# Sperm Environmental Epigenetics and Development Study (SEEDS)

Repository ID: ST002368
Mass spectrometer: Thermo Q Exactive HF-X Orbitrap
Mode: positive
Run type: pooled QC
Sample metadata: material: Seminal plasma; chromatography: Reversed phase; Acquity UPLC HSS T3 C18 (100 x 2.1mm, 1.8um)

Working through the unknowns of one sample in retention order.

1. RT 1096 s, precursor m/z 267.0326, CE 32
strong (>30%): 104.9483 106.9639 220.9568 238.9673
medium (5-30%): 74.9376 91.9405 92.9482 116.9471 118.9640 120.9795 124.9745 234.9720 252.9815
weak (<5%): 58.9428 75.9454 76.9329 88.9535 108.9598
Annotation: Reads as inorganic or metal-containing ion. The spectrum may be mixed.

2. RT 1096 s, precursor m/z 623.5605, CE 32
strong (>30%): 283.0190 339.2895 [C21H39O3+] 341.3056 [C21H41O3+] 443.2536
medium (5-30%): 57.0701 [C4H9+] 69.0700 [C5H9+] 71.0855 [C5H11+] 81.0701 [C6H9+] 83.0856 [C6H11+] 85.1012 [C6H13+] 95.0856 [C7H11+] 97.1012 [C7H13+] 109.1020 [C8H13+] 176.9937 203.0531 265.0089 265.2535 [C18H33O+] 605.5472
Annotation: Tentative composition C39H75O5+. The spectrum may be mixed.

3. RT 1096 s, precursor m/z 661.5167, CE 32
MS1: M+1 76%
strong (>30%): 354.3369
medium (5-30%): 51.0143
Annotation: Ion formula C39H74KO5+; adduct and structure open. This ion alone may not settle the call.

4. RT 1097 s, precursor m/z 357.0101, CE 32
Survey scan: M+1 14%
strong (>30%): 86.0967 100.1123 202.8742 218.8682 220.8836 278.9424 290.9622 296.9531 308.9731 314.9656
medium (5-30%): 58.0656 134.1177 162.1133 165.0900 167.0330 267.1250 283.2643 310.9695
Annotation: Reads as inorganic or metal-containing ion.

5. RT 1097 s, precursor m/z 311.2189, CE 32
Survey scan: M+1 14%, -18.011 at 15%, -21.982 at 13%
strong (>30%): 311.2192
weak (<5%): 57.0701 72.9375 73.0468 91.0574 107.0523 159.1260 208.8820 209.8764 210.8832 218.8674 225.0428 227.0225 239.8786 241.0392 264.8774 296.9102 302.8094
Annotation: Reads as magnesium adduct ion (MgC18H32ONa+).

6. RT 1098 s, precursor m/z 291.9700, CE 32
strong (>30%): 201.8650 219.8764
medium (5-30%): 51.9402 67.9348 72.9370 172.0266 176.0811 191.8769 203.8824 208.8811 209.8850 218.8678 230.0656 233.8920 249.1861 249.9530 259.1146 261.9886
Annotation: Reads as inorganic or metal-containing ion.

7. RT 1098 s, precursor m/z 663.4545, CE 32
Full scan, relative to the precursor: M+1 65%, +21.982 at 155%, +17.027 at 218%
strong (>30%): 327.0785 [C18H16O4P+] 383.1416 [C22H24O4P+] 439.2033 [C26H32O4P+] 495.2678 [C30H40O4P+] 551.3290 [C34H48O4P+] 607.3906 [C38H56O4P+ (C4H8 lost)]
medium (5-30%): 57.0704 [C4H9+] 278.2835
weak (<5%): 55.0267 184.0733 251.0484
Annotation: Likely Tris(2,4-di-tert-butylphenyl)phosphate, CC(C)(C)c1ccc(OP(=O)(Oc2ccc(C(C)(C)C)cc2C(C)(C)C)Oc2ccc(C(C)(C)C)cc2C(C)(C)C)c(C(C)(C)C)c1 or a close isomer (C42H63O4P, [M+H]+).
Candidates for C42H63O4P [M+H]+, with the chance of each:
  Tris(2,4-di-tert-butylphenyl)phosphate, CC(C)(C)c1ccc(OP(=O)(Oc2ccc(C(C)(C)C)cc2C(C)(C)C)Oc2ccc(C(C)(C)C)cc2C(C)(C)C)c(C(C)(C)C)c1 (31%)
  tris(3,5-ditert-butylphenyl) phosphate, CC(C)(C)c1cc(OP(=O)(Oc2cc(C(C)(C)C)cc(C(C)(C)C)c2)Oc2cc(C(C)(C)C)cc(C(C)(C)C)c2)cc(C(C)(C)C)c1 (5%)
  tris[2-(2,4,4-trimethylpentan-2-yl)phenyl] phosphate, CC(C)(C)CC(C)(C)c1ccccc1OP(=O)(Oc1ccccc1C(C)(C)CC(C)(C)C)Oc1ccccc1C(C)(C)CC(C)(C)C (5%)
  not listed (59%)

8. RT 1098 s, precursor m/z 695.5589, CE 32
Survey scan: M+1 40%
strong (>30%): 695.5586 [C43H76NaO5+ precursor]
weak (<5%): 173.8726 341.3060 [C21H41O3+] 355.2627 [C24H35O2+] 411.2882 [C25H40NaO3+]
Annotation: C43H76NaO5+; most likely C43H76O5 as [M+Na]+. No structure assigned.
